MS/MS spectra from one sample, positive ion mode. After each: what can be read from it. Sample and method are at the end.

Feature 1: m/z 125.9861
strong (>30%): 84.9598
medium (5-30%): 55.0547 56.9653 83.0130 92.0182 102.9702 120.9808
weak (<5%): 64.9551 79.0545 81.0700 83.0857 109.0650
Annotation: No annotation. RT 298 s.

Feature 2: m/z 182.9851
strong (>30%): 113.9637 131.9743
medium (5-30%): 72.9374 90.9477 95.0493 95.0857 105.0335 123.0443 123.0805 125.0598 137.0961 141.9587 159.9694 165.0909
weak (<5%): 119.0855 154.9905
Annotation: Probably not a sample metabolite as such: iron adduct ion, FeC5H7N2O2+. A better scan would help confirm this. RT 295 s.

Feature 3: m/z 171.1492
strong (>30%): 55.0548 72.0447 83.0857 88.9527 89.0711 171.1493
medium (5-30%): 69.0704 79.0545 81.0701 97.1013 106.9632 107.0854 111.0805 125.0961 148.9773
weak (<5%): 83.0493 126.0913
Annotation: Assigned ions: 125.0961 C8H13O+, 97.1013 C7H13+, 89.0711 C3H9N2O+, 83.0857 C6H11+, 72.0447 C3H6NO+, 55.0548 C4H7+. Tentatively 3-Cyclohexyl-1,1-dimethylurea, CN(C)C(=O)NC1CCCCC1 (C9H18N2O, [M+H]+). RT 297 s.
Chance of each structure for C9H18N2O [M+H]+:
- 3-Cyclohexyl-1,1-dimethylurea, CN(C)C(=O)NC1CCCCC1 (53%)
- other (47%)

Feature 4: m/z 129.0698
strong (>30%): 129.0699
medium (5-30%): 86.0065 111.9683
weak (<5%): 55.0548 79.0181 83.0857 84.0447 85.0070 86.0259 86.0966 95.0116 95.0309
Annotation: Best ion formula, uncertain: C10H9+. May be an in-source fragment. RT 302 s.

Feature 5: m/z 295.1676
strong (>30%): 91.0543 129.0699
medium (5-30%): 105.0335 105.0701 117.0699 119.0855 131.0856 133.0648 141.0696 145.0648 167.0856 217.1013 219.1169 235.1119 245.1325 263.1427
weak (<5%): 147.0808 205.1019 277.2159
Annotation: Fragments: 129.0699 C10H9+, 91.0543 C7H7+. Best ion formula, uncertain: C20H23O2+. RT 298 s.
Chance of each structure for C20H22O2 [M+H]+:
- uab-30, CC(=CC=CC(C)=CC(=O)O)C=C1CCCc2ccccc21 (10%)
- other (90%)

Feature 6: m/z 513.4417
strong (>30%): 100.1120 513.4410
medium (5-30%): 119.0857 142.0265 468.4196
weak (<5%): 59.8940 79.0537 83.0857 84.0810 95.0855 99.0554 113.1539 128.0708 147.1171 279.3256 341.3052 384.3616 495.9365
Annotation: Fragments: 468.4196 C32H54NO+, 119.0857 C9H11+, 100.1120 C6H14N+. Best ion formula, uncertain: C33H57N2O2+. RT 294 s.
Chance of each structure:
- C=C(C)C1CCC(C)=CC1c1c(OCCCCCCN)cc(CCCCC)cc1OCCCCCCN as [M+H]+ (34%)
- CC(=O)OC1C([N+]2(C)CCCCC2)CC2C3CCC4CC(C)C(N5CCCCC5)CC4(C)C3CCC21C as [M]+ (7%)
- CC(=O)OC1C([N+]2(C)CCCCC2)CC2C3CCC4CCC(N5CCCCC5)CC4(C)C3CCCC21C as [M]+ (4%)
- other (55%)

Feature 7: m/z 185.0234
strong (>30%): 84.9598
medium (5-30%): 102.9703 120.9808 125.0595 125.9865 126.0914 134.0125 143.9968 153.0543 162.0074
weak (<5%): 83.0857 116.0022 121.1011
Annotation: Probably not a sample metabolite as such: calcium adduct ion, CaC5H9N2O3+. RT 289 s.

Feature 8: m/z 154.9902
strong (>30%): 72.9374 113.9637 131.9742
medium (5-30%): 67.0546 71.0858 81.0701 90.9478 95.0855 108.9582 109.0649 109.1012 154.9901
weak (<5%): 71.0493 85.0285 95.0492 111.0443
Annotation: Reads as inorganic or metal-containing ion. RT 298 s.

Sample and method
Mass spectrometer: Q Exactive
Sample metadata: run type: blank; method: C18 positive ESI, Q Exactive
Study: Amerindians UrbanizationGradient
Tags: feces, urine, skin, urban
